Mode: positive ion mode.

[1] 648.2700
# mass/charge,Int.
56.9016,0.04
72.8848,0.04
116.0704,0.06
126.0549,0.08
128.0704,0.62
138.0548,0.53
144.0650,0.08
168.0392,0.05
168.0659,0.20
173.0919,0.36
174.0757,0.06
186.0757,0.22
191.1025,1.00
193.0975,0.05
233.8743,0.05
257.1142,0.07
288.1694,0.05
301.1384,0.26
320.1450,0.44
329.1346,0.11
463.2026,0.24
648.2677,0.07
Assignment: Ion C26H42N5O14+, likely [M+H]+ of C26H41N5O14; structure open. RT 29 s.
Assigned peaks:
- 116.0704 = C5H10NO2+
- 126.0549 = C6H8NO2+
- 128.0704 = C6H10NO2+
- 138.0548 = C7H8NO2+
- 144.0650 = C6H10NO3+
- 168.0659 = C8H10NO3+
- 173.0919 = C7H13N2O3+
- 174.0757 = C7H12NO4+
- 186.0757 = C8H12NO4+
- 191.1025 = C7H15N2O4+
- 193.0975 = C10H13N2O2+
- 257.1142 = C11H17N2O5+
- 288.1694 = C16H22N3O2+
- 301.1384 = C13H21N2O6+
- 320.1450 = C12H22N3O7+
- 329.1346 = C14H21N2O7+
- 648.2677 = C26H42N5O14+ (precursor)
Structure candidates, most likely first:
- CC(=O)NC1C2OCC(O2)C(O)C1OC(C)C(=O)NC(C)C(=O)NC(CCC(=O)NC(CCCC(N)C(=O)O)C(=O)O)C(=O)O as [M+H]+ (21%)
- CC(=O)NC1C(O)OC(CO)C(O)C1OC(C)C(=O)NC(C)C(=O)NC(CCC(=O)NC(CCCC(N)C(=O)O)C(=O)O)C(=O)O as [M+H-H2O]+ (13%)
- not listed (66%)

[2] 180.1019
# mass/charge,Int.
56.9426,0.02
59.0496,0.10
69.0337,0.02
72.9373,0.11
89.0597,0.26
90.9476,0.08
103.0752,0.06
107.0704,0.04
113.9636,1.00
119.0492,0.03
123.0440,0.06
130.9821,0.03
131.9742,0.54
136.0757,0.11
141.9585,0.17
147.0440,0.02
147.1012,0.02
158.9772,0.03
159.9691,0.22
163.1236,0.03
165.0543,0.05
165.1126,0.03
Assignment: Likely inorganic or metal-containing ion. RT 32 s.

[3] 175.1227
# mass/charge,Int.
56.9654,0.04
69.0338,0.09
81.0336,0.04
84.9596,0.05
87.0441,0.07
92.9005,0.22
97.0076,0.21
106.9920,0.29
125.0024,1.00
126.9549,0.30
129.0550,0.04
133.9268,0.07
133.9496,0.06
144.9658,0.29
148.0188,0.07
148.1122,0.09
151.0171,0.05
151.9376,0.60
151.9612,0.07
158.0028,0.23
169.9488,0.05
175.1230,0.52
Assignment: The ion is C11H15N2+. A better scan would help confirm this. Much of the strong signal is not assigned to this ion. RT 38 s.

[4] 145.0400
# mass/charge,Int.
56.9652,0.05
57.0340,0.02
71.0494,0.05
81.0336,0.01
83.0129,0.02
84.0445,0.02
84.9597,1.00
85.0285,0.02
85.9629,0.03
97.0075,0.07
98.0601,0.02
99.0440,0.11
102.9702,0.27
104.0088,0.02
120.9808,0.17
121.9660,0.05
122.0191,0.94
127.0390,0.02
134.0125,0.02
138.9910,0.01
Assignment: Fragments with one fitting formula: 71.0494 C4H7O+. RT 67 s.

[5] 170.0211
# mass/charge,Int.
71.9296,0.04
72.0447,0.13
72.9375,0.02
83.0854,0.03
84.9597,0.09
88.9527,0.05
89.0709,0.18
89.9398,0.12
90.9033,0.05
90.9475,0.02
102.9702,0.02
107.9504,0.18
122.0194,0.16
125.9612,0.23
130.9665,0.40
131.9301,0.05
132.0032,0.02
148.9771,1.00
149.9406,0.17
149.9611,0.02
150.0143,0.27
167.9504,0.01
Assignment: Likely inorganic or metal-containing ion. RT 100 s.

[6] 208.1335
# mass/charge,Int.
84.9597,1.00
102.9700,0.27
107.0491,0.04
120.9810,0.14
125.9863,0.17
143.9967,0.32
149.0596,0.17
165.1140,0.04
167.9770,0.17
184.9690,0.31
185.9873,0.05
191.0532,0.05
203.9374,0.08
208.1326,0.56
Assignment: Tentative composition C12H18NO2+. Much of the strong signal is not assigned to this ion. RT 124 s.

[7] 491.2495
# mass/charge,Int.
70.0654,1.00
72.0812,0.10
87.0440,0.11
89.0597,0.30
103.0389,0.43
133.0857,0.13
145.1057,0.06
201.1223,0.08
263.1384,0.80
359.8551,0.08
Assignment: Ion C24H35N4O7+, likely [M+H]+ of C24H34N4O7; structure open. Class: Carboxylic acids and derivatives. A better scan would help confirm this. RT 165 s.
Assigned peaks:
- 70.0654 = C4H8N+
- 72.0812 = C4H10N+
- 87.0440 = C4H7O2+
- 103.0389 = C4H7O3+
- 263.1384 = C14H19N2O3+
Structure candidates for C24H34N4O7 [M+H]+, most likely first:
- CC(C)C(N)C(=O)NC(CCC(=O)O)C(=O)N1CCCC1C(=O)NC(Cc1ccccc1)C(=O)O (in silico) (8%)
- CC(C)C(NC(=O)C(N)CCC(=O)O)C(=O)N1CCCC1C(=O)NC(Cc1ccccc1)C(=O)O (in silico) (3%)
- not listed (89%)

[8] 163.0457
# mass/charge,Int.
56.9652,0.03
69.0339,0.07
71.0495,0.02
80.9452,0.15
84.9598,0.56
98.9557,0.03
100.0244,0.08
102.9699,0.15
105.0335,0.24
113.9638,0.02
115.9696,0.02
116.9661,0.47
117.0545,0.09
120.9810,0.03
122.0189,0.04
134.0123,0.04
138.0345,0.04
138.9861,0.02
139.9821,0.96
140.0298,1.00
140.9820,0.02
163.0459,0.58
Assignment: Fragments with one fitting formula: 117.0545 C5H9O3+. RT 226 s.

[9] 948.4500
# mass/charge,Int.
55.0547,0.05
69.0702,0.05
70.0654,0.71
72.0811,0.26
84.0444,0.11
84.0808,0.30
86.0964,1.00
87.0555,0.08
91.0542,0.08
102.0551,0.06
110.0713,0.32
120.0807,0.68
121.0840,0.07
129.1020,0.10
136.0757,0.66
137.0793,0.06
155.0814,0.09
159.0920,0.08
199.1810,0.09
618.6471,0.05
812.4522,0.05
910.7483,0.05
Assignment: Fragments with one fitting formula: 159.0920 C10H11N2+, 155.0814 C7H11N2O2+, 136.0757 C8H10NO+, 129.1020 C6H13N2O+, 120.0807 C8H10N+, 110.0713 C5H8N3+, 102.0551 C4H8NO2+, 91.0542 C7H7+, 87.0555 C3H7N2O+, 86.0964 C5H12N+, 84.0808 C5H10N+, 84.0444 C4H6NO+, 72.0811 C4H10N+, 70.0654 C4H8N+, 69.0702 C5H9+, 55.0547 C4H7+. RT 283 s.

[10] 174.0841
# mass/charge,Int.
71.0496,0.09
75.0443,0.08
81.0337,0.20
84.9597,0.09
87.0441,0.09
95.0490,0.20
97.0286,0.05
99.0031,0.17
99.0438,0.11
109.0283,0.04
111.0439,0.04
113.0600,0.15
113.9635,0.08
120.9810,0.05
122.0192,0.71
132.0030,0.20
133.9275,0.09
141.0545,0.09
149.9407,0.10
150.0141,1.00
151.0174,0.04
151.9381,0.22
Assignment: The ion is C8H13O4+. What was isolated is the M+1 isotope of that ion. RT 340 s.

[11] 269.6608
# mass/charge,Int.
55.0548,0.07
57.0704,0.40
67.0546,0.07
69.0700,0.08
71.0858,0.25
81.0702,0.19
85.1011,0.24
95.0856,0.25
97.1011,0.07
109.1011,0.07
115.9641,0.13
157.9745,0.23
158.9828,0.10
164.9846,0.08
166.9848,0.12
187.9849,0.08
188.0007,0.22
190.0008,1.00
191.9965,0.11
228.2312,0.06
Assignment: Fragments with one fitting formula: 69.0700 C5H9+, 67.0546 C5H7+, 57.0704 C4H9+, 55.0548 C4H7+. RT 496 s.

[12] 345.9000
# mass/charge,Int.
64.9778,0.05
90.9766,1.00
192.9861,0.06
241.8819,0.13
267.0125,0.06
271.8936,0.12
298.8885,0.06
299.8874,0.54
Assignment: Likely inorganic or metal-containing ion. RT 709 s.

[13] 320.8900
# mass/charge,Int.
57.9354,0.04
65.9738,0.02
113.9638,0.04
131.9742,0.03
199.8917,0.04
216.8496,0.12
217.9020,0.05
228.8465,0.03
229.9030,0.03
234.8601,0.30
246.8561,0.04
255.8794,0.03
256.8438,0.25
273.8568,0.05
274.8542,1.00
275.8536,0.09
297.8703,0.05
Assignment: Likely inorganic or metal-containing ion. RT 714 s.

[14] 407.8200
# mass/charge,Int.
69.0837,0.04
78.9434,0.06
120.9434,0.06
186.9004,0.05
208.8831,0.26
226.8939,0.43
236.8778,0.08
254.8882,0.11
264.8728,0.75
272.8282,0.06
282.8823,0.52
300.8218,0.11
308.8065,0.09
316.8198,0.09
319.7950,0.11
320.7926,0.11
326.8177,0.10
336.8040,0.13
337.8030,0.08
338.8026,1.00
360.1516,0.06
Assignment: Likely inorganic or metal-containing ion. RT 729 s.

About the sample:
Organism or sample type: Homo sapiens
Acquired on: Q Exactive
Sample metadata: time: 12:00 h; material: saliva; extract: 80% methanol
Data set: SEED - Saliva Dataset
Tags: saliva, human, SEED
